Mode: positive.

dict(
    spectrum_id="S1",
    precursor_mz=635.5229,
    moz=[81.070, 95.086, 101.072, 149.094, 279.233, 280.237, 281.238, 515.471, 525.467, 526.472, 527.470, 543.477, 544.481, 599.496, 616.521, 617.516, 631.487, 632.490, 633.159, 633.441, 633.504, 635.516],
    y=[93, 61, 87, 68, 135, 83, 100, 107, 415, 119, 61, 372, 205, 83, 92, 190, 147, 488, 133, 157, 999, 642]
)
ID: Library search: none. No formula scored well. Neutral losses: H2O to 617.516. By mass alone: 101.072 C4H9N2O+. Retention time: 12.5 min.

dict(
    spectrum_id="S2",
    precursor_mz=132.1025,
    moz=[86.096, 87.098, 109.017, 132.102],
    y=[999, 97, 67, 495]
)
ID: [M+H]+ of C6H13NO2; a weak lead is Leucine, CC(C)CC(N)C(=O)O or something close to it. Likely class: Carboxylic acids and derivatives. Estimated probability 0.65. Retention time: 12.5 min.
Annotated peaks: m/z 86.096 C5H12N+ (CH2O2 lost); m/z 132.102 precursor
Ranked candidates for C6H13NO2 [M+H]+: Leucine, CC(C)CC(N)C(=O)O 65%; Isoleucine, CCC(C)C(N)C(=O)O 5%; not listed 30%

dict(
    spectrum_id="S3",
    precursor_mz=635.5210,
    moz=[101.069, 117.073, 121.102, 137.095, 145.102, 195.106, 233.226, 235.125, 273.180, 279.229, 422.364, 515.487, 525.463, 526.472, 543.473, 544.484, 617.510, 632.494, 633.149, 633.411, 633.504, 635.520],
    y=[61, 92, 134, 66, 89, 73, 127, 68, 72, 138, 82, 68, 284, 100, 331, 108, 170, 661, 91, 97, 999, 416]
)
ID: Composition C39H71O6+; not identified further. This scan alone may not settle the call. Retention time: 12.6 min.

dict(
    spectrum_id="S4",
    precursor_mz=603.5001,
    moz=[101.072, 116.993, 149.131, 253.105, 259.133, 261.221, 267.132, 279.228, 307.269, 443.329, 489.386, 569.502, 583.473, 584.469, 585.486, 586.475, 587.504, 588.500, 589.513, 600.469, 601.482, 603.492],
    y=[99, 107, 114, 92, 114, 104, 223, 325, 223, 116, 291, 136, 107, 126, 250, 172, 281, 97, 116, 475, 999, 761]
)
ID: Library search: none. Formula candidates: C33H67N2O7+ (75% of fragment height). Neutral losses: NH3 to 586.475, H2O to 585.486. By mass alone: 101.072 C4H9N2O+. Retention time: 12.6 min.

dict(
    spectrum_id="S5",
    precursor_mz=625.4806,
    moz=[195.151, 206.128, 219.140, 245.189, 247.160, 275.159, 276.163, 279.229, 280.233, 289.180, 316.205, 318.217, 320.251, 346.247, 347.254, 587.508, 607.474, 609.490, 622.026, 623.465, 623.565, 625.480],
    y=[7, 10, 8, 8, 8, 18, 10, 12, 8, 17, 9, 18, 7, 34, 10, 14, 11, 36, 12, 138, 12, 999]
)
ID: Ion formula probably C40H65O5+. This scan alone may not settle the call. Retention time: 12.6 min.

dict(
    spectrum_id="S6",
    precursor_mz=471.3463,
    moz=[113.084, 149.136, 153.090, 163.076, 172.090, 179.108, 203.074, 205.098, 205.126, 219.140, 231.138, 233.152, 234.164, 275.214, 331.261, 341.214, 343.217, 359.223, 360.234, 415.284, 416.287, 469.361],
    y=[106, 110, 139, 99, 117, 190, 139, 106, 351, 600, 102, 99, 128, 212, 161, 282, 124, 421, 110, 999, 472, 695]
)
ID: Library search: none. No formula scored well. Neutral losses: C4H8 to 415.284. Retention time: 12.6 min.

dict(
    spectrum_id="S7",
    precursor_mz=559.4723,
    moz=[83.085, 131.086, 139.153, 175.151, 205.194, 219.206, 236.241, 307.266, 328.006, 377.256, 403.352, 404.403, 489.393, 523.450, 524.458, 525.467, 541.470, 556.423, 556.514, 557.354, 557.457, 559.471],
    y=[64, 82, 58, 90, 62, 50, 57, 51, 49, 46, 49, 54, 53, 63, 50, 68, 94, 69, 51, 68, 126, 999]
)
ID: Ion formula probably C36H63O4+. This scan alone may not settle the call. Retention time: 12.6 min.

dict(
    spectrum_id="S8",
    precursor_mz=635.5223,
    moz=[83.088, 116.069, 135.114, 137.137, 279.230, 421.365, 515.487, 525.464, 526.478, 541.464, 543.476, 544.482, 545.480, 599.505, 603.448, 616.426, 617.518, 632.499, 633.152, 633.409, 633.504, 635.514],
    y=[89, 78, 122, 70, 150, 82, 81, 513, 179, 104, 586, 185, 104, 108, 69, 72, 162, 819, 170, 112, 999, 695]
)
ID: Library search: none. Formula candidates: C39H71O6+ (75% of fragment height); C37H72NaO6+ (79% of fragment height). Neutral losses: 2 H2O to 599.505. Retention time: 12.6 min.

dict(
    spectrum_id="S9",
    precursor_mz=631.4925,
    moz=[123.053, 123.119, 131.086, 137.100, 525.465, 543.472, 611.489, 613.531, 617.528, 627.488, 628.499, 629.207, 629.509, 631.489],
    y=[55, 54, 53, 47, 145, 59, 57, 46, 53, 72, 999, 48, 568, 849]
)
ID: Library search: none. No formula scored well. By mass alone: 131.086 C10H11+, 123.119 C9H15+. Retention time: 12.6 min.

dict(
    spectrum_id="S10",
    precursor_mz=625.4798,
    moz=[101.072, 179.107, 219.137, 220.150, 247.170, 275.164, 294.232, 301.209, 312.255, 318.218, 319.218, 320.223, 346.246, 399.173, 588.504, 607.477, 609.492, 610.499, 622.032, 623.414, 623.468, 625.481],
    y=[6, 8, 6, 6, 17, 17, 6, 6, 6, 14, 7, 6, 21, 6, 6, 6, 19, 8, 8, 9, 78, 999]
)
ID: Ion formula probably C40H65O5+. This scan alone may not settle the call. Retention time: 12.6 min.

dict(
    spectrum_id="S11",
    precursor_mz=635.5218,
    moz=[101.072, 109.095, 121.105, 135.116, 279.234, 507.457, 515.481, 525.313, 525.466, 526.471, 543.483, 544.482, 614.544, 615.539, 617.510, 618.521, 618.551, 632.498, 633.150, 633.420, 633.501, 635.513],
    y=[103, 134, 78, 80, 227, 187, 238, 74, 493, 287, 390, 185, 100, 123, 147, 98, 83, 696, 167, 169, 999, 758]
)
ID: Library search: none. Formula candidates: C34H71N2O8+ (74% of fragment height). Neutral losses: H2O to 617.510. By mass alone: 101.072 C4H9N2O+. Retention time: 12.6 min.

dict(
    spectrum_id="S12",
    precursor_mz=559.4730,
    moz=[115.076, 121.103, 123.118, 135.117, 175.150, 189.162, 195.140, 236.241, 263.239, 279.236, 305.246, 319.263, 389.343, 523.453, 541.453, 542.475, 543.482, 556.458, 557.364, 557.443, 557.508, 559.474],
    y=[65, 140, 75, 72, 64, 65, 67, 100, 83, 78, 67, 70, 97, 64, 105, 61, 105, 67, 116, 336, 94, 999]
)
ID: Ion formula probably C36H63O4+. This scan alone may not settle the call. Retention time: 12.6 min.

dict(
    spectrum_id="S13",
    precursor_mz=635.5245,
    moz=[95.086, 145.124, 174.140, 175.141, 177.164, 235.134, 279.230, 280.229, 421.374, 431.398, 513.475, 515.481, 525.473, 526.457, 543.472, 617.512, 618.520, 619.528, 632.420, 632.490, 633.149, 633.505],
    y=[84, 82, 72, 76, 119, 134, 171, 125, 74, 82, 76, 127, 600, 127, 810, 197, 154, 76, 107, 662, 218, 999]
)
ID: Ion formula probably C39H71O6+. Retention time: 12.6 min.

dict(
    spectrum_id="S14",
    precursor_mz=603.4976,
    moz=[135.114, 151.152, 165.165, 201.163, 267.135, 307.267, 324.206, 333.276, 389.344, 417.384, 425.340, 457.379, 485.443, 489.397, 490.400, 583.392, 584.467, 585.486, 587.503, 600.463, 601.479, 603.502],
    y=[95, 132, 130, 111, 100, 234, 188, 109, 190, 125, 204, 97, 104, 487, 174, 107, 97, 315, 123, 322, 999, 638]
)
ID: Ion formula probably C38H67O5+. Retention time: 12.6 min.

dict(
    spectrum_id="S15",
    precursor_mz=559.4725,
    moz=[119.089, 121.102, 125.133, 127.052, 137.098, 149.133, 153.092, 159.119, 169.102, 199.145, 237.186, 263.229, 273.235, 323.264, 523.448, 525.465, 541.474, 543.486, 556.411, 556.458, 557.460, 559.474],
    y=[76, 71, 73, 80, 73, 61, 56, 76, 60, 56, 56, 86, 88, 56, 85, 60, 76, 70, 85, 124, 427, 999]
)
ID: Ion formula probably C36H63O4+. This scan alone may not settle the call. Retention time: 12.6 min.

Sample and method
Sample origin: Mus musculus
Mass spectrometer: maXis
Preparation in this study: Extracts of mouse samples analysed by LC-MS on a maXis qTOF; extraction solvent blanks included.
This injection: model: STAM; genotype: Cd8a knockout
Dataset: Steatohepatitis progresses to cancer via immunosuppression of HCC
